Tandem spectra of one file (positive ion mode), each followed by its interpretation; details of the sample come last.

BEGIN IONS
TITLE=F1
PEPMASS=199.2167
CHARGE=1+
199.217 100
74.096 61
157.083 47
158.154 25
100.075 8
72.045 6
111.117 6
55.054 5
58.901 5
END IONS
Ion formula probably C12H27N2+. Another ion of the same compound would help confirm this. Retention time: 12.7 min.

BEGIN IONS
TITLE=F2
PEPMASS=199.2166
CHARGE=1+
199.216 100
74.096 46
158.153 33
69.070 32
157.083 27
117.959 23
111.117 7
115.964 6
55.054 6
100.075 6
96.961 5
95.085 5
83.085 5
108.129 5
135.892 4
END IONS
Composition C12H27N2+; not identified further. Retention time: 11.6 min.

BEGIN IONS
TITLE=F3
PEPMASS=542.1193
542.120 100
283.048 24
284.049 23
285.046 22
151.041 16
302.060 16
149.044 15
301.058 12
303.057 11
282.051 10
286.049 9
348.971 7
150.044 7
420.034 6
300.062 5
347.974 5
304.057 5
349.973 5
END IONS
Fragments with one fitting formula: 149.044 C5H9O5+. Retention time: 13.2 min.

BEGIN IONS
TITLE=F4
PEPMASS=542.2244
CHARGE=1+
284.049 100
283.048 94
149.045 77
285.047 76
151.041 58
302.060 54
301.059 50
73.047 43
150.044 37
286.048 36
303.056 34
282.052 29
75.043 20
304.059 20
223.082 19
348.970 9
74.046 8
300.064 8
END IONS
Fragments with one fitting formula: 149.045 C5H9O5+, 75.043 C3H7O2+. Retention time: 13.2 min.

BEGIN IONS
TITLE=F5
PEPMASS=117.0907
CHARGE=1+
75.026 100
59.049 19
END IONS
Composition C6H13O2+; not identified further. Another ion of the same compound would help confirm this. Retention time: 13.1 min.

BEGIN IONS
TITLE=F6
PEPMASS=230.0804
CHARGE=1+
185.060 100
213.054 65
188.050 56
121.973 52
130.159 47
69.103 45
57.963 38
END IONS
Ion formula probably C13H12NO3+. A better scan would help confirm this. Retention time: 10.7 min.

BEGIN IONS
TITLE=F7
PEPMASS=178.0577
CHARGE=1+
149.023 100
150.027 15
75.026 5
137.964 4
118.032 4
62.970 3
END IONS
[M+H-H2O]+ of C10H10O4; best candidate, uncertain: Monoethyl phthalate, CCOC(=O)c1ccccc1C(=O)O. What was isolated is the M+1 isotope of that ion. Retention time: 11.4 min.

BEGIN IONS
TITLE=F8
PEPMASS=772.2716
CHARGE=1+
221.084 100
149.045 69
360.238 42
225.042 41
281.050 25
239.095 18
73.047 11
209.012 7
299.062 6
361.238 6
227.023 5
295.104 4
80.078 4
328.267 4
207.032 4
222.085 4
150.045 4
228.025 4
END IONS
Reads as siloxane background ion. Retention time: 12.8 min.

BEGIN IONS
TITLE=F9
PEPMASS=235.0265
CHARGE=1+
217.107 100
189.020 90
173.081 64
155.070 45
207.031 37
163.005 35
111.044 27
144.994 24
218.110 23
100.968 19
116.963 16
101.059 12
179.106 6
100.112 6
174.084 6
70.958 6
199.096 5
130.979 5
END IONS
Probably not a sample metabolite as such: iron adduct ion, FeC7H15O5+. A better scan would help confirm this. Retention time: 15.0 min.

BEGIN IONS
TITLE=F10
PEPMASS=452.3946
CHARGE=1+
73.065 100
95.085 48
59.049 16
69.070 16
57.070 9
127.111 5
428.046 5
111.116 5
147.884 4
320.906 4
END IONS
Fragments with one fitting formula: 127.111 C8H15O+, 95.085 C7H11+, 73.065 C4H9O+, 69.070 C5H9+, 59.049 C3H7O+, 57.070 C4H9+. Retention time: 12.0 min.

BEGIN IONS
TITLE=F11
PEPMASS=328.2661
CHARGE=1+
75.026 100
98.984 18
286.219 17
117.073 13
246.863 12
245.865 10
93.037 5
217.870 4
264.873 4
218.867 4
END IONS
Ranked ion formulas (unconfirmed): C19H38NOS+ (44% of fragment height). Precursor loses C3H6 to 286.219. Retention time: 14.3 min.

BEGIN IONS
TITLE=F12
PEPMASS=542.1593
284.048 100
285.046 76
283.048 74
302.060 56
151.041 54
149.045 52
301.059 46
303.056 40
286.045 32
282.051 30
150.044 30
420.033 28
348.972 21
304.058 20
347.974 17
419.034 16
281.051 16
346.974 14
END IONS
Fragments with one fitting formula: 149.045 C5H9O5+. Retention time: 13.2 min.

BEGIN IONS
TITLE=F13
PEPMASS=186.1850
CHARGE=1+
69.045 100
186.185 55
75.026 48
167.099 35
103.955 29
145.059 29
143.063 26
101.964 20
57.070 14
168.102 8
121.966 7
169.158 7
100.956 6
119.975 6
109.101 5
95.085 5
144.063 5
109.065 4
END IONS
Ion C11H24NO+, likely [M+NH4]+ of C11H20O; structure open. Some main peaks are unassigned, so the spectrum may be mixed. Retention time: 10.7 min.

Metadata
Organisms in the study include: Aspergillaceae sp., Meruliaceae sp.
Mass spectrometer: Q Exactive Plus
Method: reverse phase LC-MS/MS, Q Exactive Plus
Material: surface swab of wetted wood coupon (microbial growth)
Extract: ethanol swab extract
Dataset: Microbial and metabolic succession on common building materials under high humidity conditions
